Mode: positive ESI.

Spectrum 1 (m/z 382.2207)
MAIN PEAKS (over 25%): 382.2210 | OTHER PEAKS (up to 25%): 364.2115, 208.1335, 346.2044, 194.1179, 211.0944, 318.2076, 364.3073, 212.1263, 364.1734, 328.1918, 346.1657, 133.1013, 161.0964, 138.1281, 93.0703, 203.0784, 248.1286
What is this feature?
Losses from the precursor: H2O to 364.2115. Fragments with one fitting formula: 138.1281 C9H16N+, 93.0703 C7H9+. Formula: undetermined. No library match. tR 269 s.

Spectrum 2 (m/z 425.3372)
MAIN PEAKS (over 25%): 425.3381 [precursor], 407.3275 [C24H43N2O3+ (loss of H2O)] | OTHER PEAKS (up to 25%): 389.3159, 165.1387 [C10H17N2+], 235.2170 [C15H27N2+], 307.2381 [C18H31N2O2+], 293.2221, 221.2010 [C14H25N2+], 371.2574, 251.2120, 353.2477, 389.2692, 166.1468, 289.2276, 323.2323, 81.0702, 139.1115, 95.0856
Identity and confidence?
C24H45N2O4+; most likely C24H44N2O4 as [M+H]+. No structure assigned. tR 270 s.

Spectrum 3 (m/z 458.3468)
MAIN PEAKS (over 25%): 130.1228 [C7H16NO+], 458.3475 [precursor], 340.2486 [C19H34NO4+], 440.3383 [C25H46NO5+ (loss of H2O)] | OTHER PEAKS (up to 25%): 211.1333 [C12H19O3+], 172.1333 [C9H18NO2+], 95.0861 [C7H11+], 322.2386, 281.2115 [C17H29O3+], 358.2581, 293.2094, 97.1018 [C7H13+], 440.2664, 125.0963 [C8H13O+], 193.1224 [C12H17O2+], 342.2647 [C19H36NO4+], 139.1118 [C9H15O+], 81.0705 [C6H9+]
What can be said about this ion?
Tentative composition C25H48NO6+. This scan alone may not settle the call. tR 271 s.

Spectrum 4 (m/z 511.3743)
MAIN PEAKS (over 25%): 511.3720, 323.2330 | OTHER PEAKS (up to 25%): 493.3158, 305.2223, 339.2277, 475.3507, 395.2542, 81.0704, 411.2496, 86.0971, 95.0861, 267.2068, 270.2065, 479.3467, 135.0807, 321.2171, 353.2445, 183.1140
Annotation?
Fragments with one fitting formula: 135.0807 C9H11O+, 95.0861 C7H11+, 86.0971 C5H12N+, 81.0704 C6H9+. Often a marker: 86.0971 (leucine or isoleucine immonium); isomers are possible. Formula: undetermined. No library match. tR 271 s.

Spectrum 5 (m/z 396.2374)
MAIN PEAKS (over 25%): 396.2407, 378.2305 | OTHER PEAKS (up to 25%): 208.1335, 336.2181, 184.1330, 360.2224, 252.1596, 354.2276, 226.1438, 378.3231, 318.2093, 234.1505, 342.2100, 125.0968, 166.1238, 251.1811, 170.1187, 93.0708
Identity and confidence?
Losses from the precursor: C2H2O to 354.2276, C2H4O2 to 336.2181. Fragments with one fitting formula: 125.0968 C8H13O+. Formula: undetermined. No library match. tR 272 s.

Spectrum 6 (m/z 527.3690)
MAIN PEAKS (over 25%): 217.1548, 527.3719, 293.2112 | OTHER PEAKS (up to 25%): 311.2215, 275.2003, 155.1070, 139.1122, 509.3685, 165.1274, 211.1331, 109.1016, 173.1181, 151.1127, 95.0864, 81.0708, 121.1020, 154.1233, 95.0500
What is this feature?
Fragments with one fitting formula: 173.1181 C9H17O3+, 155.1070 C9H15O2+, 151.1127 C10H15O+, 139.1122 C9H15O+, 109.1016 C8H13+. Ranked ion formulas (unconfirmed): C28H51N2O7+ (score 0.45, explains 74%). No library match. tR 272 s.

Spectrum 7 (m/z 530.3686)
MAIN PEAKS (over 25%): 530.3680 [precursor], 244.1544 [C12H22NO4+], 226.1438 [C12H20NO3+], 512.3638 | OTHER PEAKS (up to 25%): 202.1442 [C10H20NO3+], 184.1328 [C10H18NO2+], 155.1068 [C9H15O2+], 208.1334 [C12H18NO2+], 293.2116 [C18H29O3+], 139.1118 [C9H15O+], 342.2633, 138.1281 [C9H16N+], 494.3481 [C28H48NO6+ (loss of 2 H2O)], 93.0707 [C7H9+], 107.0861 [C8H11+], 81.0704 [C6H9+], 173.1174 [C9H17O3+], 172.1336 [C9H18NO2+]
Which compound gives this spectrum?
Tentative composition C28H52NO8+. tR 273 s.

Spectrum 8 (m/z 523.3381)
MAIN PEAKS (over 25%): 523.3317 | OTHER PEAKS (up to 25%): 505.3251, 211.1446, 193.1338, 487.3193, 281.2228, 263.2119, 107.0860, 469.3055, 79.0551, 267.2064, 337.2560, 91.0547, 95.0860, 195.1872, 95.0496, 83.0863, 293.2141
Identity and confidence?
Losses from the precursor: 2 H2O to 487.3193. Fragments with one fitting formula: 107.0860 C8H11+, 95.0860 C7H11+, 91.0547 C7H7+. Formula: undetermined. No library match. tR 278 s.

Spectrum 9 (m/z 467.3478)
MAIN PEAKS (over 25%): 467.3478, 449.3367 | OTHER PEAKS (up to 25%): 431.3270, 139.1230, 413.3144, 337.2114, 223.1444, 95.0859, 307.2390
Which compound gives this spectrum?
Tentative composition C26H47N2O5+. tR 279 s.

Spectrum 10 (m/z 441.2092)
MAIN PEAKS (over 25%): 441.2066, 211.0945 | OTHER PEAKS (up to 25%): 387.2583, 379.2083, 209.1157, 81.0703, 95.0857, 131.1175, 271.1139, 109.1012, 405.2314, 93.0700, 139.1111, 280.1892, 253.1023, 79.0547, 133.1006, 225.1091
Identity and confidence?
Fragments with one fitting formula: 109.1012 C8H13+, 95.0857 C7H11+, 93.0700 C7H9+, 81.0703 C6H9+, 79.0547 C6H7+. Formula: undetermined. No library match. tR 279 s.

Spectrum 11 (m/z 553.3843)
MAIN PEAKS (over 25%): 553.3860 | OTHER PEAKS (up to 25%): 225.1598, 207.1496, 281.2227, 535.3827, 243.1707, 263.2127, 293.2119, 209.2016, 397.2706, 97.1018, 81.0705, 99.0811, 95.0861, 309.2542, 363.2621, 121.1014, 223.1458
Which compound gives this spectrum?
Ranked ion formulas (unconfirmed): C30H53N2O7+ (score 0.56, explains 83%). Assuming C30H53N2O7+: fragments: 397.2706 C21H37N2O5+, 309.2542 C18H33N2O2+, 293.2119 C18H29O3+, 281.2227 C16H29N2O2+, 263.2127 C16H27N2O+, 243.1707 C12H23N2O3+, 225.1598 C12H21N2O2+, 209.2016 C13H25N2+, 207.1496 C12H19N2O+, 99.0811 C6H11O+, 97.1018 C7H13+, 95.0861 C7H11+, 81.0705 C6H9+. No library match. tR 279 s.

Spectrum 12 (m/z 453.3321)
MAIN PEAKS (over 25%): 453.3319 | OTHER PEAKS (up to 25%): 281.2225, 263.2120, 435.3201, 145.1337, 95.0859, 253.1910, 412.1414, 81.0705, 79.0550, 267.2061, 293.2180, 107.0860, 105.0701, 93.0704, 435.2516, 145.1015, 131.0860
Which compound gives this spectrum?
Fragments with one fitting formula: 145.1337 C7H17N2O+, 145.1015 C11H13+, 131.0860 C10H11+, 107.0860 C8H11+, 105.0701 C8H9+, 95.0859 C7H11+, 93.0704 C7H9+, 81.0705 C6H9+. Formula: undetermined. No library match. tR 280 s.

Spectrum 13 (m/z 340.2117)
MAIN PEAKS (over 25%): 322.2010, 294.2062, 340.2110 [precursor], 170.1176 [C9H16NO2+], 224.1279 [C12H18NO3+], 252.1598 [C14H22NO3+ (loss of C4H8O2)], 276.1963 [C17H26NO2+ (loss of CH2O2 + H2O)], 304.1934, 206.1173 [C12H16NO2+] | OTHER PEAKS (up to 25%): 178.1226 [C11H16NO+], 125.0963 [C8H13O+], 116.1075 [C6H14NO+], 196.1336 [C11H18NO2+], 107.0860 [C8H11+], 153.0915 [C9H13O2+], 234.1495 [C14H20NO2+], 166.1233 [C10H16NO+], 95.0864 [C7H11+]
What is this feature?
Ion formula C18H30NO5+; adduct and structure open. tR 282 s.

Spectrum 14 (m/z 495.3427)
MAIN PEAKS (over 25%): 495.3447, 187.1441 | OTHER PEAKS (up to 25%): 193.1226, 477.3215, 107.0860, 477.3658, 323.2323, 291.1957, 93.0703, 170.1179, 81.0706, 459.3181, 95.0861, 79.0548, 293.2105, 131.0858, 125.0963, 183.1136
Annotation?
Ranked ion formulas (unconfirmed): C27H47N2O6+ (score 0.87, explains 75%). The first would be C27H46N2O6 as [M+H]+. Assuming C27H47N2O6+: fragment formulas: 291.1957 C18H27O3+, 193.1226 C12H17O2+, 187.1441 C9H19N2O2+, 183.1136 C9H15N2O2+, 170.1179 C9H16NO2+, 131.0858 C10H11+, 125.0963 C8H13O+, 107.0860 C8H11+, 95.0861 C7H11+, 93.0703 C7H9+, 81.0706 C6H9+, 79.0548 C6H7+. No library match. tR 283 s.

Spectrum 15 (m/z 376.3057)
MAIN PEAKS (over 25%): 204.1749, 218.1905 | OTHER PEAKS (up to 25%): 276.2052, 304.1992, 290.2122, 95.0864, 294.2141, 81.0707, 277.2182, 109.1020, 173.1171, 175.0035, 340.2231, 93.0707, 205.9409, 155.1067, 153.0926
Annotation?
Fragments with one fitting formula: 155.1067 C9H15O2+, 109.1020 C8H13+, 93.0707 C7H9+. Ranked ion formulas (unconfirmed): C20H42NO5+ (score 0.29, explains 32%). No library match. tR 283 s.

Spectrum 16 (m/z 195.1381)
MAIN PEAKS (over 25%): 112.9671, 81.0705 [C6H9+], 93.0704 [C7H9+], 135.1170 [C10H15+ (loss of C2H4O2)], 149.1327 [C11H17+ (loss of CH2O2)], 195.1379 [precursor], 133.1014, 95.0861 [C7H11+], 159.1171 [C12H15+ (loss of 2 H2O)], 130.9777, 107.0861 [C8H11+ (loss of C4H8O2)], 79.0550 [C6H7+] | OTHER PEAKS (up to 25%): 91.0549 [C7H7+], 177.1276 [C12H17O+ (loss of H2O)], 131.0856 [C10H11+ (loss of C2H8O2)], 117.0703 [C9H9+ (loss of C3H10O2)], 121.1016, 97.0654 [C6H9O+ (loss of C6H10O)]
What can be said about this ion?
Ion formula C12H19O2+; adduct and structure open. tR 285 s.

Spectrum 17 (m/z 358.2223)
MAIN PEAKS (over 25%): 340.2116, 294.2068 [C17H28NO3+ (loss of CH2O2 + H2O)], 322.2009, 188.1282 [C9H18NO3+], 128.1072 [C7H14NO+], 170.1177 [C9H16NO2+], 142.1228 [C8H16NO+], 224.1282 [C12H18NO3+], 125.0965 [C8H13O+], 196.1332 [C11H18NO2+] | OTHER PEAKS (up to 25%): 97.1017 [C7H13+], 276.1952, 152.1068 [C9H14NO+], 358.2192 [precursor], 153.0913 [C9H13O2+], 81.0705 [C6H9+], 260.1496 [C12H22NO5+ (loss of C6H10O)], 304.1907 [C18H26NO3+ (loss of 3 H2O)]
Which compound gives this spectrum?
Ion formula C18H32NO6+; adduct and structure open. tR 287 s.

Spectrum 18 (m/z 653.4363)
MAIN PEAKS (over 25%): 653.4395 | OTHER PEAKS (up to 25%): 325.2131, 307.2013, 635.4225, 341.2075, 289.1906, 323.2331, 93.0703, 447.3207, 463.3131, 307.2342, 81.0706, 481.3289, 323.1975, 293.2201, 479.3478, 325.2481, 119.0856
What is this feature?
Fragments with one fitting formula: 119.0856 C9H11+, 93.0703 C7H9+, 81.0706 C6H9+. Formula: undetermined. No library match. tR 287 s.

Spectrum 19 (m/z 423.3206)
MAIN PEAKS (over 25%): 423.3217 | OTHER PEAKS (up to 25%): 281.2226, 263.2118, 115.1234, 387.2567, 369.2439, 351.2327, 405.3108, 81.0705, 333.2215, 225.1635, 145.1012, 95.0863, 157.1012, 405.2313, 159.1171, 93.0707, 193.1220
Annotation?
Losses from the precursor: H2O to 405.3108. Ranked ion formulas (unconfirmed): C24H43N2O4+ (score 0.58, explains 60%). The first would be C24H42N2O4 as [M+H]+. Assuming C24H43N2O4+: fragment formulas: 281.2226 C16H29N2O2+, 263.2118 C16H27N2O+, 225.1635 C17H21+, 193.1220 C12H17O2+, 159.1171 C12H15+, 157.1012 C12H13+, 145.1012 C11H13+, 115.1234 C6H15N2+, 95.0863 C7H11+, 93.0707 C7H9+, 81.0705 C6H9+. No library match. tR 288 s.

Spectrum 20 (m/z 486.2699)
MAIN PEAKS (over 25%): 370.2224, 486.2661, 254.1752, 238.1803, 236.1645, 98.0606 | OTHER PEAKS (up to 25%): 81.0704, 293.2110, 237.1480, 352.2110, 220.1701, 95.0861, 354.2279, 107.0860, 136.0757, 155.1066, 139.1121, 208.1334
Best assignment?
Losses from the precursor: C5H8O4 to 354.2279. Ranked ion formulas (unconfirmed): C24H40NO9+ (score 0.82, explains 91%). Assuming C24H40NO9+: peaks explained: 370.2224 C19H32NO6+, 354.2279 C19H32NO5+, 293.2110 C18H29O3+, 254.1752 C14H24NO3+, 238.1803 C14H24NO2+, 236.1645 C14H22NO2+, 220.1701 C14H22NO+, 208.1334 C12H18NO2+, 155.1066 C9H15O2+, 139.1121 C9H15O+, 107.0860 C8H11+, 95.0861 C7H11+, 81.0704 C6H9+. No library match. tR 291 s.

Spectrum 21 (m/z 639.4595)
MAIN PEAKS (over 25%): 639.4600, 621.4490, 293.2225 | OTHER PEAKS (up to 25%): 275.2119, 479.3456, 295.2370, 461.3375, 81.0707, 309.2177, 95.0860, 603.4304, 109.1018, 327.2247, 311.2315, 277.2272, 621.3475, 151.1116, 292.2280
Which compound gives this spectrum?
Formula: undetermined. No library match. tR 292 s.

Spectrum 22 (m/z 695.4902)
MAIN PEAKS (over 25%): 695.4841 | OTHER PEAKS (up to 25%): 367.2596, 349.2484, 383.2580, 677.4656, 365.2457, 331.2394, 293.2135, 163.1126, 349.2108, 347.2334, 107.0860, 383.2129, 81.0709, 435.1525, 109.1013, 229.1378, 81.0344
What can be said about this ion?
Fragments with one fitting formula: 163.1126 C11H15O+, 109.1013 C8H13+, 107.0860 C8H11+. Formula: undetermined. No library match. tR 295 s.

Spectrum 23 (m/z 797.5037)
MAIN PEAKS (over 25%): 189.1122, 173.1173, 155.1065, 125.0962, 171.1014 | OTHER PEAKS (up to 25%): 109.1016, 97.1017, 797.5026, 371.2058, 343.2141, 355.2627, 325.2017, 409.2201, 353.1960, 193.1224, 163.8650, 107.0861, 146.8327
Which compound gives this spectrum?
Fragments with one fitting formula: 173.1173 C9H17O3+, 125.0962 C8H13O+, 109.1016 C8H13+, 97.1017 C7H13+. Formula: undetermined. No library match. tR 298 s.

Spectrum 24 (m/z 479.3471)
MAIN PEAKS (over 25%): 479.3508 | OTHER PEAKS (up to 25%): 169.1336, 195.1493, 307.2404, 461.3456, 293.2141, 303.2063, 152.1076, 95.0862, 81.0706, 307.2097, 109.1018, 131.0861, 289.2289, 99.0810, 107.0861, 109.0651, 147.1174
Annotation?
Fragments with one fitting formula: 169.1336 C9H17N2O+, 152.1076 C9H14NO+, 147.1174 C11H15+, 131.0861 C10H11+, 109.1018 C8H13+, 109.0651 C7H9O+, 107.0861 C8H11+, 99.0810 C6H11O+, 95.0862 C7H11+, 81.0706 C6H9+. Formula: undetermined. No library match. tR 300 s.

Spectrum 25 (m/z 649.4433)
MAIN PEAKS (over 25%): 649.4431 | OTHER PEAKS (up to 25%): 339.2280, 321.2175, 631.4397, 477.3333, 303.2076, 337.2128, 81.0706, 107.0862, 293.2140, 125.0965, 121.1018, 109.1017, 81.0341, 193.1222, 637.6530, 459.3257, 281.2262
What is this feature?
Fragments with one fitting formula: 125.0965 C8H13O+, 109.1017 C8H13+, 107.0862 C8H11+, 81.0706 C6H9+, 81.0341 C5H5O+. Ranked ion formulas (unconfirmed): C36H61N2O8+ (score 0.09, explains 77%). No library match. tR 300 s.

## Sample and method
Species: Mus musculus
MS platform: Q Exactive
Sample metadata: health: healthy; treatment: iron-supplemented diet (0.6% Fe); extract: methanol-water (4:1); method: C18 reverse phase, ESI positive, Q Exactive, microflow; material: feces; diet phase: returned to normal diet; time: day 75
Study: 09182020 Mouse diet study microflow
MassIVE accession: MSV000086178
